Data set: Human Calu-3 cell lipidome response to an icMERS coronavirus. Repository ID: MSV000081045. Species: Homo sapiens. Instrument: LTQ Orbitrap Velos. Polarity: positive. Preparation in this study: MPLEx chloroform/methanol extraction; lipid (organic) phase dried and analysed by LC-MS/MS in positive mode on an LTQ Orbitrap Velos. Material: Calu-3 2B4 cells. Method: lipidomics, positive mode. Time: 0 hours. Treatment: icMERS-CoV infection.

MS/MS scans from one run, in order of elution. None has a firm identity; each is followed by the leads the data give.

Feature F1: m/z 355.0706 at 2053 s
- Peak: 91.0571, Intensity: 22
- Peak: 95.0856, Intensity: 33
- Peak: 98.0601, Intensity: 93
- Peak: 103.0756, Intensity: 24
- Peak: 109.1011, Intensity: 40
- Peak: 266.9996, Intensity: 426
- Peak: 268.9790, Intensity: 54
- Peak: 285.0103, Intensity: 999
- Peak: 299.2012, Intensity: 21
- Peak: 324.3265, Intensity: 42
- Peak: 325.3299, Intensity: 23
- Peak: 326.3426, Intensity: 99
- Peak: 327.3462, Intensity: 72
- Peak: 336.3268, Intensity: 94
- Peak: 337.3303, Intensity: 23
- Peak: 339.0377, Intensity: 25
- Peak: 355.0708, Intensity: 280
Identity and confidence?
Likely siloxane background ion. (p = 0.95)

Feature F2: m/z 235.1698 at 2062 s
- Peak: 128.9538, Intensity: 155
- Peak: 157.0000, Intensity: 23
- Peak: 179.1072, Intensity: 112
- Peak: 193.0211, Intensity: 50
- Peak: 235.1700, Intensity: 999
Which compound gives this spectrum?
Best ion formula, uncertain: C15H23O2+.

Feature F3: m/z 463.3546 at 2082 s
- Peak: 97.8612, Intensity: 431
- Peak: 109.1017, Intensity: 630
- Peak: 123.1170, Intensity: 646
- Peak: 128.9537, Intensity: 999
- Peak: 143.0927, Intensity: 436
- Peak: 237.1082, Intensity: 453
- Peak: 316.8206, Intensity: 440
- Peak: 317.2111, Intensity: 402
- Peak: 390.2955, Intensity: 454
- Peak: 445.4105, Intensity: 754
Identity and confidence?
Best ion formula, uncertain: C27H47N2O4+. This scan alone may not settle the call.

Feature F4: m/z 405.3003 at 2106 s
- Peak: 95.0851, Intensity: 38
- Peak: 97.1008, Intensity: 47 C7H13+
- Peak: 103.9654, Intensity: 30
- Peak: 109.1012, Intensity: 52 C8H13+
- Peak: 123.1167, Intensity: 52 C9H15+
- Peak: 127.9282, Intensity: 30
- Peak: 128.9539, Intensity: 96
- Peak: 149.0237, Intensity: 999 C8H5O3+
- Peak: 158.0140, Intensity: 27
- Peak: 160.8078, Intensity: 29
- Peak: 164.9229, Intensity: 30
- Peak: 171.0745, Intensity: 31
- Peak: 208.1416, Intensity: 29
- Peak: 234.9151, Intensity: 34
- Peak: 386.4098, Intensity: 27
Identity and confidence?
Best ion formula, uncertain: C25H41O4+. Class: Benzene and substituted derivatives. (p = 0.69)

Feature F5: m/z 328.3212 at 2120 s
- Peak: 98.9840, Intensity: 75
- Peak: 109.9537, Intensity: 29
- Peak: 128.9542, Intensity: 46
- Peak: 188.8088, Intensity: 29
- Peak: 226.8860, Intensity: 71
- Peak: 280.3000, Intensity: 74 C19H38N+ (loss of CH4O2)
- Peak: 285.3371, Intensity: 86
- Peak: 298.3109, Intensity: 999 C19H40NO+ (loss of CH2O)
- Peak: 318.9341, Intensity: 28
Which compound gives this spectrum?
Best ion formula, uncertain: C20H42NO2+. (p = 0.75)

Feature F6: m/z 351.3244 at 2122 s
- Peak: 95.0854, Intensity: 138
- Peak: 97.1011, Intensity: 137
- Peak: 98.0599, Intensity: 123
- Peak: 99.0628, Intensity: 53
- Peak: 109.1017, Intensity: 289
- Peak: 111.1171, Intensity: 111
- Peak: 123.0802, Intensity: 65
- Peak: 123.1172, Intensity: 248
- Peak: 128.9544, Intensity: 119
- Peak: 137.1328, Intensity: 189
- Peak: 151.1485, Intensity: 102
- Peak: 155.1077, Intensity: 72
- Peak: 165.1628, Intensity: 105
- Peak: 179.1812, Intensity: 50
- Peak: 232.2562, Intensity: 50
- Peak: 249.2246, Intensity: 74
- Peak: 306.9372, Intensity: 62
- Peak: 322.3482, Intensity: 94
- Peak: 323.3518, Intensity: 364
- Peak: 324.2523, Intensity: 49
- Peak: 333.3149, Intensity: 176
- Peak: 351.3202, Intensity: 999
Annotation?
Mass differences fit H2O to 333.3149. Low-mass fragments fit 151.1485 C11H19+, 137.1328 C10H17+, 123.1172 C9H15+, 111.1171 C8H15+, 109.1017 C8H13+, 97.1011 C7H13+, 95.0854 C7H11+.

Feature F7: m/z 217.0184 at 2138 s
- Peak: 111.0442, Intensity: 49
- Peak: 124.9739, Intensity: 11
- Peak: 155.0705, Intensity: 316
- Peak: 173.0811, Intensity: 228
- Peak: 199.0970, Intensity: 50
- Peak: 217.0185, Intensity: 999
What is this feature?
Low-mass fragments fit 111.0442 C6H7O2+.

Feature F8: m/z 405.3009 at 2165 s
- Peak: 93.0720, Intensity: 38
- Peak: 95.0850, Intensity: 37
- Peak: 109.1014, Intensity: 88 C8H13+
- Peak: 123.1165, Intensity: 77 C9H15+
- Peak: 128.9538, Intensity: 107
- Peak: 131.9706, Intensity: 38
- Peak: 149.0237, Intensity: 999 C8H5O3+
- Peak: 234.9190, Intensity: 65
- Peak: 262.2884, Intensity: 32
- Peak: 264.0498, Intensity: 36
- Peak: 319.3326, Intensity: 38
- Peak: 402.2805, Intensity: 37
What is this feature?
Best ion formula, uncertain: C25H41O4+. Class: Benzene and substituted derivatives. (p = 0.69)

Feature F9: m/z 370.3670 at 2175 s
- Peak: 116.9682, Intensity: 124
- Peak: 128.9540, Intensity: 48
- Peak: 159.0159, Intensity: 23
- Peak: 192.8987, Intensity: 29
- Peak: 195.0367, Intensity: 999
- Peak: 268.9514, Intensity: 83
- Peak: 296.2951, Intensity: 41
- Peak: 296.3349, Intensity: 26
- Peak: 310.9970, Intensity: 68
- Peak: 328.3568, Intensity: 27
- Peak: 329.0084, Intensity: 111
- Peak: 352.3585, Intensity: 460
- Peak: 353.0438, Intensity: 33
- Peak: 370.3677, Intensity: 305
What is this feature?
Best ion formula, uncertain: C23H48NO2+. This scan alone may not settle the call. Some main peaks are unassigned, so the spectrum may be mixed.

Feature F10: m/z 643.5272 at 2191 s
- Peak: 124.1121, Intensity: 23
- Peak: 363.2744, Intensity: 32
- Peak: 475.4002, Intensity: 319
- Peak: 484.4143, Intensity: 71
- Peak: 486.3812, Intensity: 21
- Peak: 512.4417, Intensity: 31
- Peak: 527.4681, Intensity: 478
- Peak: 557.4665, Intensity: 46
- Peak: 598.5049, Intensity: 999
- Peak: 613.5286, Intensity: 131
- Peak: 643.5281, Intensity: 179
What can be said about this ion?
Likely inorganic or metal-containing ion. This scan alone may not settle the call. (p = 0.78)

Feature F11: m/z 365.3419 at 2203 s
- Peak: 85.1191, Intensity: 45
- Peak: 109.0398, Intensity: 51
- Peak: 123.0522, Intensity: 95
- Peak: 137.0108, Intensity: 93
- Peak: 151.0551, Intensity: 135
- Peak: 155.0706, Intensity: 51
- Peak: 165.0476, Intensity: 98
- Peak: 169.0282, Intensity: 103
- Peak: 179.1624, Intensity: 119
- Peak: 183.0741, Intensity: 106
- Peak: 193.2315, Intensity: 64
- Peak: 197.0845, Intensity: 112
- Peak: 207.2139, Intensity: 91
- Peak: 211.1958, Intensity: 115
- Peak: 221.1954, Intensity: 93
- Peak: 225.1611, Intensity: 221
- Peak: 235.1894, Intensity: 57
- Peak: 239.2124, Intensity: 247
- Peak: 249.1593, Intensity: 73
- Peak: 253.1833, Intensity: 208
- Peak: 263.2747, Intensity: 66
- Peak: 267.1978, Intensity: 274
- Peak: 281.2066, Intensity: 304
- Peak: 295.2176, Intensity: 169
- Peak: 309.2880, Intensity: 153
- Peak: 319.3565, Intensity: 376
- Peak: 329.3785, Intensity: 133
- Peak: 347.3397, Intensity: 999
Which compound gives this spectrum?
The ion is C24H45O2+. This scan alone may not settle the call. Some main peaks are unassigned, so the spectrum may be mixed.

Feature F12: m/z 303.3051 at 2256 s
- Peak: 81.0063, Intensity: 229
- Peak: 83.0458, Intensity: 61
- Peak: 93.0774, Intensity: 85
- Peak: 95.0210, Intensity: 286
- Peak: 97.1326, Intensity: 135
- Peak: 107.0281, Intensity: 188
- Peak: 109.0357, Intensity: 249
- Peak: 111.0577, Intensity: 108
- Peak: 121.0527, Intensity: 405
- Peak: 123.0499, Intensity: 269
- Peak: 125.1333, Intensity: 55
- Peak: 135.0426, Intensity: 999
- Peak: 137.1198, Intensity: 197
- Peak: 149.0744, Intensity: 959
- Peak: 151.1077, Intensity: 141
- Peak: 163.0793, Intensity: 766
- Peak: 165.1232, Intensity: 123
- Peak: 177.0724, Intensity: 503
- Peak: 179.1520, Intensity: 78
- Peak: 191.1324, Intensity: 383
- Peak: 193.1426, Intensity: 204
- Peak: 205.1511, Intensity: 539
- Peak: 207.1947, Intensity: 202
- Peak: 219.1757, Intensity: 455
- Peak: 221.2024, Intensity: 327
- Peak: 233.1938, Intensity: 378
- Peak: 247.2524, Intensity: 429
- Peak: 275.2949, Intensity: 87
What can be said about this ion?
The ion is C22H39+. This scan alone may not settle the call. Some main peaks are unassigned, so the spectrum may be mixed.

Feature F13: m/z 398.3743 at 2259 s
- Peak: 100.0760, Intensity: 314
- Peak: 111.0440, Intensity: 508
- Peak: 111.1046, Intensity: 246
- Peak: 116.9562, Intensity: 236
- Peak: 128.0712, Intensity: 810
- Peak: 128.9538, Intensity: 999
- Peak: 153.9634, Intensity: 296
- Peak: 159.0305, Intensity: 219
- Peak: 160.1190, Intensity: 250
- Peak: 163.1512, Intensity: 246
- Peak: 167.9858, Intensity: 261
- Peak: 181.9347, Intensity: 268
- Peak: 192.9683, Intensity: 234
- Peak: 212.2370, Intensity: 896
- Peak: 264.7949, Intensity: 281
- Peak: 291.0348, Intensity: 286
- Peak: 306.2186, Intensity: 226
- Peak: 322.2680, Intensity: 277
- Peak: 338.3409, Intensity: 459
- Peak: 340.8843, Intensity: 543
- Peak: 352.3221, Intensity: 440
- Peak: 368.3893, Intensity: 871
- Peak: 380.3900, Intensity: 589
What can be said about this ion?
Low-mass fragments fit 128.0712 C6H10NO2+, 111.0440 C6H7O2+, 100.0760 C5H10NO+.

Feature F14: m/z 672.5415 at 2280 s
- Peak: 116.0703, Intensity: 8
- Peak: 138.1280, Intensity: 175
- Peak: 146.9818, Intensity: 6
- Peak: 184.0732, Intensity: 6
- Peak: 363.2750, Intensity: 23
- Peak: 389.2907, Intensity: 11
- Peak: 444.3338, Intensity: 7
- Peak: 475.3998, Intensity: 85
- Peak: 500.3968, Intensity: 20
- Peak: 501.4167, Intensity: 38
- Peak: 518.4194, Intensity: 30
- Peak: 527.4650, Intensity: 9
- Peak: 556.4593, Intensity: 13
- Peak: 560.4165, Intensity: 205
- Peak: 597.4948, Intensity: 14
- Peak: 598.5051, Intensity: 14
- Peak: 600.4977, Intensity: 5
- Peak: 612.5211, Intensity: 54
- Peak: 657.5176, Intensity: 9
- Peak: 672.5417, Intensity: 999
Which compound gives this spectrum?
Ranked ion formulas (unconfirmed): C38H74NO8+ 0.85. Top candidate: [M+H]+ of C38H73NO8. Under C38H74NO8+: fragment formulas: 612.5211 C36H70NO6+, 598.5051 C35H68NO6+, 560.4165 C30H58NO8+, 556.4593 C32H62NO6+, 501.4167 C29H57O6+, 500.3968 C28H54NO6+, 475.3998 C27H55O6+, 389.2907 C21H41O6+, 363.2750 C19H39O6+, 138.1280 C9H16N+, 116.0703 C5H10NO2+. Mass differences fit C2H4O2 to 612.5211.

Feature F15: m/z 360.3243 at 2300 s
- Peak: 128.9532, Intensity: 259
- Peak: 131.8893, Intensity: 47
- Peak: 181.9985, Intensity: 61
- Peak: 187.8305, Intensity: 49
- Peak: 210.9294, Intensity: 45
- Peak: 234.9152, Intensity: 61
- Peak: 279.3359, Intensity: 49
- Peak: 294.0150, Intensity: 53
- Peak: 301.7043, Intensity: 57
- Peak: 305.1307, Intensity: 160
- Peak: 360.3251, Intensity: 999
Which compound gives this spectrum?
Best ion formula, uncertain: C22H43NNaO+. This ion alone may not settle the call.

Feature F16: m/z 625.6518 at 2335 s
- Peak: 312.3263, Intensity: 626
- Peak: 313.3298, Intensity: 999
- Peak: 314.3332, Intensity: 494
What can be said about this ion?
Best ion formula, uncertain: C40H83N2O2+. The selected precursor is its M+2 isotope peak.

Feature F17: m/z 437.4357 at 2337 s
- Peak: 95.0854, Intensity: 542 C7H11+
- Peak: 96.8787, Intensity: 27
- Peak: 97.1011, Intensity: 639 C7H13+
- Peak: 98.9840, Intensity: 62
- Peak: 107.0861, Intensity: 40 C8H11+
- Peak: 109.1012, Intensity: 999 C8H13+
- Peak: 111.1169, Intensity: 566 C8H15+
- Peak: 121.1016, Intensity: 90 C9H13+
- Peak: 123.1170, Intensity: 722 C9H15+
- Peak: 125.1326, Intensity: 206 C9H17+
- Peak: 127.1120, Intensity: 141 C8H15O+
- Peak: 128.9535, Intensity: 75
- Peak: 135.1171, Intensity: 70 C10H15+
- Peak: 137.1328, Intensity: 525 C10H17+
- Peak: 149.1326, Intensity: 205 C11H17+
- Peak: 151.1485, Intensity: 552 C11H19+
- Peak: 165.1640, Intensity: 161 C12H21+
- Peak: 177.1630, Intensity: 63
- Peak: 191.1800, Intensity: 136 C14H23+
- Peak: 193.1952, Intensity: 56 C14H25+
- Peak: 213.1128, Intensity: 47
- Peak: 214.9586, Intensity: 36
- Peak: 292.7046, Intensity: 33
- Peak: 323.1515, Intensity: 29
- Peak: 324.2327, Intensity: 88
- Peak: 325.2358, Intensity: 334
- Peak: 381.2921, Intensity: 71
Best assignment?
Likely formula C29H56O2 ([M+H]+, ion C29H57O2+). (p = 0.85)

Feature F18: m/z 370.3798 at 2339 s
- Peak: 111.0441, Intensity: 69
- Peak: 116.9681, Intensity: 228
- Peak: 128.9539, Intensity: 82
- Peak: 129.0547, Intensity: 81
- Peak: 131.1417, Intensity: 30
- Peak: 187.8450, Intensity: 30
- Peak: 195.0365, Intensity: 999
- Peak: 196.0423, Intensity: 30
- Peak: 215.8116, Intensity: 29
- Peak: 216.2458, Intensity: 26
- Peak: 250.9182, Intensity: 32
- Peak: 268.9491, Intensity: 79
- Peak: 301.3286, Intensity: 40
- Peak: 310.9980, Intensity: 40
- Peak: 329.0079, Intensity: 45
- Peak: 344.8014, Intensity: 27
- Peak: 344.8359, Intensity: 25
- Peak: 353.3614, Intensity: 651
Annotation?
Low-mass fragments fit 129.0547 C6H9O3+, 111.0441 C6H7O2+.

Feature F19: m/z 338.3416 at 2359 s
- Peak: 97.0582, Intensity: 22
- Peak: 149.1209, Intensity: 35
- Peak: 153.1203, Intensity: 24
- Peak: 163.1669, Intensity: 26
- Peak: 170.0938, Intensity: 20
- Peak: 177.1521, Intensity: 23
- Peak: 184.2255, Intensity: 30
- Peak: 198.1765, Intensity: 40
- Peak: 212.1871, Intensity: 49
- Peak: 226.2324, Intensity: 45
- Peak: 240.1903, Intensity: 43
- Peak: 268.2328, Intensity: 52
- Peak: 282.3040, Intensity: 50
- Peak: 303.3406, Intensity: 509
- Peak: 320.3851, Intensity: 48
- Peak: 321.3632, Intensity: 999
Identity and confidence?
Best ion formula, uncertain: C22H44NO+. This scan alone may not settle the call. Some main peaks are unassigned, so the spectrum may be mixed.
